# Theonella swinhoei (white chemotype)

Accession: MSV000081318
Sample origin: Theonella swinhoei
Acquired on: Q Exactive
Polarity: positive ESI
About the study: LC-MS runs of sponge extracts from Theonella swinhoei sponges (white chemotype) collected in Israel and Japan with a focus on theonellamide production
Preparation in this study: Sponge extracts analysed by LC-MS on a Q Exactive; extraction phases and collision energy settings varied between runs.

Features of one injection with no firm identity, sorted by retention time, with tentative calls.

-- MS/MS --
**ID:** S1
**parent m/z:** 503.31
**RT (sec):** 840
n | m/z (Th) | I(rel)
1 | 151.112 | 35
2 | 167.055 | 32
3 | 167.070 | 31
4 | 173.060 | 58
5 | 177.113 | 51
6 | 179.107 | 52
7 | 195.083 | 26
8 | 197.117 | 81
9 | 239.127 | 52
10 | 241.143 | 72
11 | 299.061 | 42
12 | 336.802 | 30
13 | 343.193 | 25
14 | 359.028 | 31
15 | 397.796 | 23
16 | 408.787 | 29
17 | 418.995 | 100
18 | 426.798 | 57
No formula scored well. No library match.

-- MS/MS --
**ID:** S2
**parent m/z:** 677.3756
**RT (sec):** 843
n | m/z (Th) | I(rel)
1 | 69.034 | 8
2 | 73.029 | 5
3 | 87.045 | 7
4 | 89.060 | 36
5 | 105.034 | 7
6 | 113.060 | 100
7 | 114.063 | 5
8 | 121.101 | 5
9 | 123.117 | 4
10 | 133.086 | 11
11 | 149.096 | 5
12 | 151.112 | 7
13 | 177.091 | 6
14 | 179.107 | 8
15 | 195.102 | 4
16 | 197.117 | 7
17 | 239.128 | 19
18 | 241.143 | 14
Small ions: 133.086 C6H13O3+, 113.060 C6H9O2+, 89.060 C4H9O2+, 87.045 C4H7O2+, 73.029 C3H5O2+, 69.034 C4H5O+. No formula scored well. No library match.

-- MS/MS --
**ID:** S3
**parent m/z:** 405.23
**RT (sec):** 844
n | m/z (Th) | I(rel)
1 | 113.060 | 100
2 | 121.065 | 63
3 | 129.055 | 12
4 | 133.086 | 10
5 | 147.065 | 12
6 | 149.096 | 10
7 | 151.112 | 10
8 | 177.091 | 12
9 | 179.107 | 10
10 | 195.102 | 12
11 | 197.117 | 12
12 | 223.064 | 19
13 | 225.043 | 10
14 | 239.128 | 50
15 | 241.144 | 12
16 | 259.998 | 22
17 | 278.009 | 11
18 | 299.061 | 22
Small ions: 133.086 C6H13O3+, 129.055 C6H9O3+, 121.065 C8H9O+, 113.060 C6H9O2+. No formula scored well. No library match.

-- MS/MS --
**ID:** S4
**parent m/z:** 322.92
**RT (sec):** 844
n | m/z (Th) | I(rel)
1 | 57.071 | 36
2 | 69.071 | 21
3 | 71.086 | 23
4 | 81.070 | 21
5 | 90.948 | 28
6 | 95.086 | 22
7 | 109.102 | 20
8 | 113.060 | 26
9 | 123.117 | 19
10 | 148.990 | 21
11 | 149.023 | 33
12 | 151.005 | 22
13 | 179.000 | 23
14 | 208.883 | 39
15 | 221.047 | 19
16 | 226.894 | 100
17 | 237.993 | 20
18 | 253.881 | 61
Small ions: 113.060 C6H9O2+, 109.102 C8H13+, 95.086 C7H11+, 81.070 C6H9+, 71.086 C5H11+, 69.071 C5H9+. No formula scored well. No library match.

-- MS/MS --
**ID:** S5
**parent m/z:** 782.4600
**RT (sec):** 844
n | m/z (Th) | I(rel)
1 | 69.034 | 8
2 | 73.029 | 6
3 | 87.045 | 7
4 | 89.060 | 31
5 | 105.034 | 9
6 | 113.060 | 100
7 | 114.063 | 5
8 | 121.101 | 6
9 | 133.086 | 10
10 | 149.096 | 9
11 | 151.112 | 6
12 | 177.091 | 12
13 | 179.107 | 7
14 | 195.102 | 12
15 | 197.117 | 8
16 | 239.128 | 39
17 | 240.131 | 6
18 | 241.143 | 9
Small ions: 121.101 C9H13+, 113.060 C6H9O2+, 89.060 C4H9O2+, 87.045 C4H7O2+, 73.029 C3H5O2+, 69.034 C4H5O+. No formula scored well. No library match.

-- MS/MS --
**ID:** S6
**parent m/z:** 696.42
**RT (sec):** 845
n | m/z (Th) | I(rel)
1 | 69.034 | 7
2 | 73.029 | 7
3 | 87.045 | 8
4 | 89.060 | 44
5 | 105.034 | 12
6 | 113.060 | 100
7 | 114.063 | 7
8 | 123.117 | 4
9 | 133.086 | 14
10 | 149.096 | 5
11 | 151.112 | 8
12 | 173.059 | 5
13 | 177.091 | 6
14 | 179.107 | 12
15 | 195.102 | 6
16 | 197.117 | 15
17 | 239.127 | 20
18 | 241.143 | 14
Small ions: 113.060 C6H9O2+, 89.060 C4H9O2+, 87.045 C4H7O2+, 73.029 C3H5O2+, 69.034 C4H5O+. No formula scored well. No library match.

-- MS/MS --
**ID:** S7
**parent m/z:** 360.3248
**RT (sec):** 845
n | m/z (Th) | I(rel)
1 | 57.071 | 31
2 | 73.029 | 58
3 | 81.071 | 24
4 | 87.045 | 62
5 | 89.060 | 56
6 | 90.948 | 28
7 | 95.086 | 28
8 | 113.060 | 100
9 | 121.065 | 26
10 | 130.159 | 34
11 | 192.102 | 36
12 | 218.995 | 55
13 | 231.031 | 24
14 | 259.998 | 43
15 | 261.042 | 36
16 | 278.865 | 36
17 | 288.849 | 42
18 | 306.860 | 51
Small ions: 130.159 C8H20N+, 121.065 C8H9O+, 113.060 C6H9O2+, 95.086 C7H11+, 89.060 C4H9O2+, 87.045 C4H7O2+, 81.071 C6H9+, 73.029 C3H5O2+. No formula scored well. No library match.

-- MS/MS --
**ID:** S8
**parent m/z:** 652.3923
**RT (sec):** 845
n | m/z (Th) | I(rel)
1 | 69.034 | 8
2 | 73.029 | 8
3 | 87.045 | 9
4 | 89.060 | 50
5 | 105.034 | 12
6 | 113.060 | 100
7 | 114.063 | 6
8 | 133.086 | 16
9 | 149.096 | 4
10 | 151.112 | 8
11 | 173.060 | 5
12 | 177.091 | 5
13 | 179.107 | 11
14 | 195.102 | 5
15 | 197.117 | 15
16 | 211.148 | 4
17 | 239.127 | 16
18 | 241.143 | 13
Small ions: 113.060 C6H9O2+, 89.060 C4H9O2+, 87.045 C4H7O2+, 73.029 C3H5O2+, 69.034 C4H5O+. No formula scored well. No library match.
